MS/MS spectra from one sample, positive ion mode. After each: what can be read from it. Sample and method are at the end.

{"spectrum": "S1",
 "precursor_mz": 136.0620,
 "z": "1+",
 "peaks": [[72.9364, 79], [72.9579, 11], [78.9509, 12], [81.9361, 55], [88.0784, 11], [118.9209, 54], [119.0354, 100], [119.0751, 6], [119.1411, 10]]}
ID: Ion formula C5H6N5+; adduct and structure open. Much of the strong signal is not assigned to this ion. RT = 408 s

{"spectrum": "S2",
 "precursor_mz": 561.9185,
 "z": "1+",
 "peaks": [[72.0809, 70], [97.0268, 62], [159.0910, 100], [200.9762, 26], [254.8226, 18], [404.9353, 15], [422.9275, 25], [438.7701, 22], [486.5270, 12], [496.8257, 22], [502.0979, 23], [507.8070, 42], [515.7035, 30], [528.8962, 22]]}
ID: Small ions: 159.0910 C10H11N2+, 72.0809 C4H10N+. No formula scored well. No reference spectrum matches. RT = 440 s

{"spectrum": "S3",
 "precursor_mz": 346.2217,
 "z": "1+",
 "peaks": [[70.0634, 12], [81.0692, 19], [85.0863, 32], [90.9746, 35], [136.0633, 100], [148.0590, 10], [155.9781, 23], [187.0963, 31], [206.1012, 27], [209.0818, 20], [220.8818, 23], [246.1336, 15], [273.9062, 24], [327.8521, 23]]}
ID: Best ion formula, uncertain: C17H32NO6+. A better scan would help confirm this. Much of the strong signal is not assigned to this ion. RT = 451 s

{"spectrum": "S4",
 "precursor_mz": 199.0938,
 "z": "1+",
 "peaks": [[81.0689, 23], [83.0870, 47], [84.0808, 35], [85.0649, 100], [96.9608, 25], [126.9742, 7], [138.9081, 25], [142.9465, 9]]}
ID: Small ions: 85.0649 C5H9O+, 81.0689 C6H9+. No formula scored well. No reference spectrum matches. RT = 459 s

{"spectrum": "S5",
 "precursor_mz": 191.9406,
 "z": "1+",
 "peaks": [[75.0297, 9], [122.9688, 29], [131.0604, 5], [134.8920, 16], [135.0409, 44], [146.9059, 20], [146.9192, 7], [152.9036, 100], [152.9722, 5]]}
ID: Likely inorganic or metal-containing ion. RT = 462 s

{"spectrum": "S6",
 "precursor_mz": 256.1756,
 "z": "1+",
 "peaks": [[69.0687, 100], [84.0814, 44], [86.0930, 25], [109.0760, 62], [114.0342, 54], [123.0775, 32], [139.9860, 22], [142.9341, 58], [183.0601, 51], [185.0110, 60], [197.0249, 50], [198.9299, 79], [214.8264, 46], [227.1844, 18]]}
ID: Small ions: 109.0760 C6H9N2+, 84.0814 C5H10N+. No formula scored well. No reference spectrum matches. RT = 492 s

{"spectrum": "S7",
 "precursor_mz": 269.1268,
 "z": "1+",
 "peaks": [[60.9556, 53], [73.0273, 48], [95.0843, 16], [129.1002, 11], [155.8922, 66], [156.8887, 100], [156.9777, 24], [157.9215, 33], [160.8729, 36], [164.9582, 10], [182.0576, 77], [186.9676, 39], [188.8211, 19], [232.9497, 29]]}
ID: Best ion formula, uncertain: C14H18N2NaO2+. This ion alone may not settle the call. Much of the strong signal is not assigned to this ion. RT = 516 s

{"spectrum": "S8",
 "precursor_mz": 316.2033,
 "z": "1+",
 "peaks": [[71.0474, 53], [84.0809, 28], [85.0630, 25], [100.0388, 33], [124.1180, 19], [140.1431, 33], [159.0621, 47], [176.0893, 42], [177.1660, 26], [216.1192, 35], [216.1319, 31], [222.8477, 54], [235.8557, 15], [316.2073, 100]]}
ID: Small ions: 140.1431 C9H18N+, 100.0388 C4H6NO2+, 84.0809 C5H10N+. No formula scored well. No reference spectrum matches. RT = 535 s

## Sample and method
Organism or sample type: Homo sapiens
Mass spectrometer: 6540 Q-TOF LC/MS
Study design: Human MAIT cells from healthy donors were stimulated for 16 h with cytokines (IL-12/IL-18), anti-CD3/CD28 antibodies or both, and compared with unstimulated cells. The study asks how TCR-dependent and TCR-independent stimulation change the intracellular metabolome.
Preparation in this study: Intracellular metabolites extracted with cold acetonitrile/water and methanol:ACN:water; HSS T3 C18 reversed-phase UPLC, Agilent 6540 Q-TOF, positive mode, data-dependent MS/MS.
Time: 16 h
Material: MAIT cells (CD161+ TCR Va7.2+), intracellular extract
Treatment: anti-CD3/CD28 antibodies
Title: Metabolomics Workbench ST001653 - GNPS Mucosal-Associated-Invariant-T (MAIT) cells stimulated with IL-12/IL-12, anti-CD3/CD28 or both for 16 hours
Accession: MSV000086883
